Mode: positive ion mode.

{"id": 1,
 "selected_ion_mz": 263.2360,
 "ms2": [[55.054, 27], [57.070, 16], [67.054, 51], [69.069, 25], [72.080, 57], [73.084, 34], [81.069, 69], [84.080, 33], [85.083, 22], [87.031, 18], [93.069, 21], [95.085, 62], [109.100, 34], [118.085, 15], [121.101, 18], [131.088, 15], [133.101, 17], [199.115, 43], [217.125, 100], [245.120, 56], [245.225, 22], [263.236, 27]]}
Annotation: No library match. No confident formula. Neutral losses: H2O to 245.225. Small ions: 133.101 C10H13+, 121.101 C9H13+, 109.100 C8H13+, 95.085 C7H11+, 93.069 C7H9+, 81.069 C6H9+, 69.069 C5H9+, 67.054 C5H7+, 57.070 C4H9+, 55.054 C4H7+. Retention 1.9 min.

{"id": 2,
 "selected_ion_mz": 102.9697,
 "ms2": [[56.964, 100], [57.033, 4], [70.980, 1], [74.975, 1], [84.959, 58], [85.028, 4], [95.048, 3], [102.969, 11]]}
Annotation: Likely calcium adduct ion: CaCH3O3+. Retention 1.9 min.

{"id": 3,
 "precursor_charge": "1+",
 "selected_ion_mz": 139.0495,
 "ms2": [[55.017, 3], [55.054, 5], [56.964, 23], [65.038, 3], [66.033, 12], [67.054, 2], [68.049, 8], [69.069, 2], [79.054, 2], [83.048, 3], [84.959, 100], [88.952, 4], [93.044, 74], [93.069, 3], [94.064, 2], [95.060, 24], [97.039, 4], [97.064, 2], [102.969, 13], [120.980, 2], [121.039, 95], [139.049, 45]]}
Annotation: The ion is C6H7N2O2+. Retention 1.9 min.
Annotated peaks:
  55.054 C4H7+
  66.033 C4H4N+
  68.049 C4H6N+
  93.044 C5H5N2+
  95.060 C5H7N2+
  121.039 C6H5N2O+
  139.049 C6H7N2O2+ precursor

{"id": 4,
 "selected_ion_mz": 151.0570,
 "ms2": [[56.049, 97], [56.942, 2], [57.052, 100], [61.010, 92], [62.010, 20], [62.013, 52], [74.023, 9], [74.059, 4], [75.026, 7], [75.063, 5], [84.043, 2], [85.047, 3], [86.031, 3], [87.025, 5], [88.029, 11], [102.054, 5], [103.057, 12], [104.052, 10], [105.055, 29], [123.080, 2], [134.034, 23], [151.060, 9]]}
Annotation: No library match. No confident formula. Small ions: 74.023 C2H4NO2+, 56.049 C3H6N+. Retention 1.9 min.

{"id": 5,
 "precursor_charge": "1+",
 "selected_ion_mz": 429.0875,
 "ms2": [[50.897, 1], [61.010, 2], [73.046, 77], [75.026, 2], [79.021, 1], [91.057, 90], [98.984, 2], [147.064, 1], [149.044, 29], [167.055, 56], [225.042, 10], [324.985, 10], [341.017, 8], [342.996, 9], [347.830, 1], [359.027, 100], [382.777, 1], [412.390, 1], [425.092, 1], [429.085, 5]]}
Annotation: Reads as siloxane background ion. Retention 1.9 min.

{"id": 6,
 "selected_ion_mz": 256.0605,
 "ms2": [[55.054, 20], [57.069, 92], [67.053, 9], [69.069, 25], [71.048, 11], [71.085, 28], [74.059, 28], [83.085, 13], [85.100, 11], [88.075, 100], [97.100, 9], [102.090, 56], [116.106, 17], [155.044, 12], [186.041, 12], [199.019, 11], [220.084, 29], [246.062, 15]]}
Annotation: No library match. Tentative formulas, best first: C9H15NNaO4S+ (78% of fragment height). Neutral losses: HCl to 220.084. Small ions: 102.090 C5H12NO+, 88.075 C4H10NO+, 74.059 C3H8NO+, 71.048 C4H7O+, 55.054 C4H7+. Retention 1.9 min.

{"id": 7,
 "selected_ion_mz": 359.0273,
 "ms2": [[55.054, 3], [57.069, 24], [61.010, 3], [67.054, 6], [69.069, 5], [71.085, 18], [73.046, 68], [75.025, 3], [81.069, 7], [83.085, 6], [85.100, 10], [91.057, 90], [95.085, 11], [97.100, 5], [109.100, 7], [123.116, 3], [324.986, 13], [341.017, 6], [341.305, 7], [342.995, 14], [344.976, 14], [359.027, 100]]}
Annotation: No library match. No confident formula. Small ions: 109.100 C8H13+, 97.100 C7H13+, 95.085 C7H11+, 85.100 C6H13+, 83.085 C6H11+, 81.069 C6H9+, 71.085 C5H11+, 69.069 C5H9+, 67.054 C5H7+, 57.069 C4H9+. Retention 1.9 min.

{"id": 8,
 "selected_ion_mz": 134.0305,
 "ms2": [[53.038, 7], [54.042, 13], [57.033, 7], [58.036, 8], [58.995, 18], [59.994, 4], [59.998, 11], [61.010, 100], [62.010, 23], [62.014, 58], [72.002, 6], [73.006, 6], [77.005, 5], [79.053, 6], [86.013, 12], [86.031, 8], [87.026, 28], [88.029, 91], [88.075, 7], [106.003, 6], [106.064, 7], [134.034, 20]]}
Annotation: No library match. No confident formula. Small ions: 57.033 C3H5O+. Retention 1.9 min.

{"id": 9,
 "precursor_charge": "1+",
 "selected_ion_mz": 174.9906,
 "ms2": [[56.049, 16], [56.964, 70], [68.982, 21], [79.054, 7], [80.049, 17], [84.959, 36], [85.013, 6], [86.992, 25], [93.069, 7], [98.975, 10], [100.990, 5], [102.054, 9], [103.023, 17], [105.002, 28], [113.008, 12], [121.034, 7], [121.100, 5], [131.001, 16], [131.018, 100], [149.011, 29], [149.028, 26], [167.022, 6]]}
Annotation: Likely calcium adduct ion: CaC4H7O5+. A better scan would help confirm this. Retention 1.9 min.

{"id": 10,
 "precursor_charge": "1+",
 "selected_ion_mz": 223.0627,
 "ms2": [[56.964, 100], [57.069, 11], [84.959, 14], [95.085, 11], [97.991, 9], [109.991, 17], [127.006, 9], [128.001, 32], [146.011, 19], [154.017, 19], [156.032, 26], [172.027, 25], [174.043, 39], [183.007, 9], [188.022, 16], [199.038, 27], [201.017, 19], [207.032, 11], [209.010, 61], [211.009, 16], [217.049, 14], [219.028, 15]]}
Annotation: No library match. No confident formula. Small ions: 95.085 C7H11+, 57.069 C4H9+. Retention 1.9 min.

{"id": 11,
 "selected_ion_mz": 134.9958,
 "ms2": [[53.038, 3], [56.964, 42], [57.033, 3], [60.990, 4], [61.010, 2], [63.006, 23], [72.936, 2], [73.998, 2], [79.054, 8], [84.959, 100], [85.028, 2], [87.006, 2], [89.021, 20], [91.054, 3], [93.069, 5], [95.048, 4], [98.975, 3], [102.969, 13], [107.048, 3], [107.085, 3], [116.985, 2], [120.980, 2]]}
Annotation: Likely calcium adduct ion: CaC2H7O4+. Retention 1.9 min.

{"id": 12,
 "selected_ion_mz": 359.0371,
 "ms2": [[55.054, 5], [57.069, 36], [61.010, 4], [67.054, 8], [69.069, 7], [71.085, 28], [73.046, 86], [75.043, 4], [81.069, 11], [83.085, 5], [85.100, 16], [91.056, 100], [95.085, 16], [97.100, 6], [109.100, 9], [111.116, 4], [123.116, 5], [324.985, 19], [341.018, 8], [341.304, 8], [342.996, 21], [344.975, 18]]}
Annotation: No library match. No confident formula. Small ions: 123.116 C9H15+, 109.100 C8H13+, 97.100 C7H13+, 95.085 C7H11+, 85.100 C6H13+, 81.069 C6H9+, 71.085 C5H11+, 69.069 C5H9+, 67.054 C5H7+, 57.069 C4H9+, 55.054 C4H7+. Retention 1.9 min.

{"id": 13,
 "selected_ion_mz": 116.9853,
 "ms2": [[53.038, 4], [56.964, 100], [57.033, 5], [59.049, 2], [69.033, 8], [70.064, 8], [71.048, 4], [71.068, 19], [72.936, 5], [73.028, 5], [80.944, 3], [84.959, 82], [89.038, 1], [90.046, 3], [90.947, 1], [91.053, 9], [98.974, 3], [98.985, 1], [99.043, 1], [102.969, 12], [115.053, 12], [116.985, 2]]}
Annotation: Reads as inorganic or metal-containing ion. Retention 1.9 min.

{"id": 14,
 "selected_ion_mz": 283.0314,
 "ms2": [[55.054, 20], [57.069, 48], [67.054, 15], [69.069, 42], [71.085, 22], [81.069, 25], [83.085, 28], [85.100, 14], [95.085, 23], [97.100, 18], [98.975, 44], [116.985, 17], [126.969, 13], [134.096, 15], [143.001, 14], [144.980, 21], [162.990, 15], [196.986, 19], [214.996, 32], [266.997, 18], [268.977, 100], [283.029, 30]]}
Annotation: Tentative composition C9H12KN2O6+. Another ion of the same compound would help confirm this. Retention 1.9 min.
Annotated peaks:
  55.054 C4H7+
  57.069 C4H9+
  67.054 C5H7+
  69.069 C5H9+
  71.085 C5H11+
  81.069 C6H9+
  83.085 C6H11+
  95.085 C7H11+
  116.985 C4H2KN2+
  143.001 C6H4KN2+
  162.990 C5H4KN2O2+
  283.029 C9H12KN2O6+ precursor

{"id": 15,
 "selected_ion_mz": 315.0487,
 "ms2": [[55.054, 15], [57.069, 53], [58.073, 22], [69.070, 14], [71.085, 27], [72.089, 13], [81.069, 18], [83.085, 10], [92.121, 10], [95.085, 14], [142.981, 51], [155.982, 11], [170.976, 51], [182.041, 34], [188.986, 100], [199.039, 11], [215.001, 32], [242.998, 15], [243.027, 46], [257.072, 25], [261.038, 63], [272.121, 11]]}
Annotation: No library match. No confident formula. Small ions: 95.085 C7H11+, 83.085 C6H11+, 81.069 C6H9+, 71.085 C5H11+, 69.070 C5H9+, 57.069 C4H9+, 55.054 C4H7+. Retention 1.9 min.

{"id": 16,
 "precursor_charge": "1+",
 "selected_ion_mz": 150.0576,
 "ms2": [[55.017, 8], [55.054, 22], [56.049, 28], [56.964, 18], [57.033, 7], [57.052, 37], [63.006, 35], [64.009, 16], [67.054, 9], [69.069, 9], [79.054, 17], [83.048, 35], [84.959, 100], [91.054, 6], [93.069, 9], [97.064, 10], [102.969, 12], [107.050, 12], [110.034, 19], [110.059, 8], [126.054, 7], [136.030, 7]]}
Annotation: Tentative composition C5H12NO2S+. A better scan would help confirm this. Some main peaks are unassigned, so the spectrum may be mixed. Retention 1.9 min.

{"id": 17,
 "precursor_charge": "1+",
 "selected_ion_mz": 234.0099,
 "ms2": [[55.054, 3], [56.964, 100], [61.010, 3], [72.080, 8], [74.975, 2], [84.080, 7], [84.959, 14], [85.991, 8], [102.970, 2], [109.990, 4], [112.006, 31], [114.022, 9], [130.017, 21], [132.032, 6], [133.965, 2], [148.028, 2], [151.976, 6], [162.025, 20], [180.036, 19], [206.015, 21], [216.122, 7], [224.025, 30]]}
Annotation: Likely calcium adduct ion: CaC6H12NO4S+. Retention 1.9 min.

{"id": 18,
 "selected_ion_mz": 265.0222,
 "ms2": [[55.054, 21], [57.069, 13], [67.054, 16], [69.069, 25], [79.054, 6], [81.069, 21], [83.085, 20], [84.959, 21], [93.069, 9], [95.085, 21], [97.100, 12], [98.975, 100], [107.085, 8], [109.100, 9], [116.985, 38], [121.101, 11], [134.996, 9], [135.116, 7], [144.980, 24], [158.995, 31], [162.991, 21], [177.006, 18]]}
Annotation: Likely calcium adduct ion: CaC7H13O8+. A better scan would help confirm this. Retention 1.9 min.

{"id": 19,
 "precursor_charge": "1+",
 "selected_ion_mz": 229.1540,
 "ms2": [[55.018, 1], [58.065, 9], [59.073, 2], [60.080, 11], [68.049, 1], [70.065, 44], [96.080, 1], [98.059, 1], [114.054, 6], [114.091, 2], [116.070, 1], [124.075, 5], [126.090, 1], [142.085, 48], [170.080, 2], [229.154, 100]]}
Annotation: Likely Tmap, CC(C(=O)N1CCCC1C(=O)[O-])[N+](C)(C)C (C11H21N2O3, [M]+). Retention 1.9 min.
Annotated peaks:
  58.065 C3H8N+
  60.080 C3H10N+ protonated trimethylamine
  70.065 C4H8N+ pyrrolinium (proline/pyrrolidine immonium)
  114.054 C5H8NO2+
  114.091 C6H12NO+
  124.075 C7H10NO+
  142.085 C7H12NO2+
  170.080 C8H12NO3+
  229.154 C11H21N2O3+ precursor
Possible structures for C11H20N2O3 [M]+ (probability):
  Tmap, CC(C(=O)N1CCCC1C(=O)[O-])[N+](C)(C)C 0.70
  something else 0.30

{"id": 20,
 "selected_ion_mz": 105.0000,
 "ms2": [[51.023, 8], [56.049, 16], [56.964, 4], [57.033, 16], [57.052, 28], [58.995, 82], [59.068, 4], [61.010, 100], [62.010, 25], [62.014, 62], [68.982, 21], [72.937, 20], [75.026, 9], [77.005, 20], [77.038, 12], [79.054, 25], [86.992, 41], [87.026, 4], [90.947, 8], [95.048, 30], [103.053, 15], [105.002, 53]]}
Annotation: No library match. No confident formula. Neutral losses: CO to 77.005, CO2 to 61.010, CH2O2 to 58.995. Small ions: 57.033 C3H5O+. Retention 1.9 min.

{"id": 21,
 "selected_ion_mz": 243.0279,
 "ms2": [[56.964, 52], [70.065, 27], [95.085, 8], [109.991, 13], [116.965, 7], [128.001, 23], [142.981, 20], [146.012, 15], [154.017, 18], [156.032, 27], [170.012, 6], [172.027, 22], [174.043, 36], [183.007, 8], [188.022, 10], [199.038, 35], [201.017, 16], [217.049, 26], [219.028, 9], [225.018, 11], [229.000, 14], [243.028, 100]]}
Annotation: Likely calcium adduct ion: CaC7H11N2O5+. Retention 1.9 min.

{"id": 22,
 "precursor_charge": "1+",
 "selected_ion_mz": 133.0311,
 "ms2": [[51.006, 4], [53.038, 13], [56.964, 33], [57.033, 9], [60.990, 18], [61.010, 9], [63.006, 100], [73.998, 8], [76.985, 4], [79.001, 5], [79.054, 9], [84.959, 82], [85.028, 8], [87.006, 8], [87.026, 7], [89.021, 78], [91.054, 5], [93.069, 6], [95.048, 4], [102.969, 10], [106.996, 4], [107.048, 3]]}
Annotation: The ion is C5H9O2S+. A better scan would help confirm this. Some main peaks are unassigned, so the spectrum may be mixed. Retention 1.9 min.

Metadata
Species: Homo sapiens
Acquired on: Orbitrap Fusion Lumos
Preparation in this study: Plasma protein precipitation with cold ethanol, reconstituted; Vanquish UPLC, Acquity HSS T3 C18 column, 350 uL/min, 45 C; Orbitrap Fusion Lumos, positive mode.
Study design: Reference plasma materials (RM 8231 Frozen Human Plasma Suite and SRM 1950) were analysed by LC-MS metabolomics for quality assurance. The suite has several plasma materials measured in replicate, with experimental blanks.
Group: suite 3 material C
Method: C18 HSS T3, positive mode
Material: plasma (NIST RM 8231 suite)
Extract: cold ethanol protein precipitation
Title: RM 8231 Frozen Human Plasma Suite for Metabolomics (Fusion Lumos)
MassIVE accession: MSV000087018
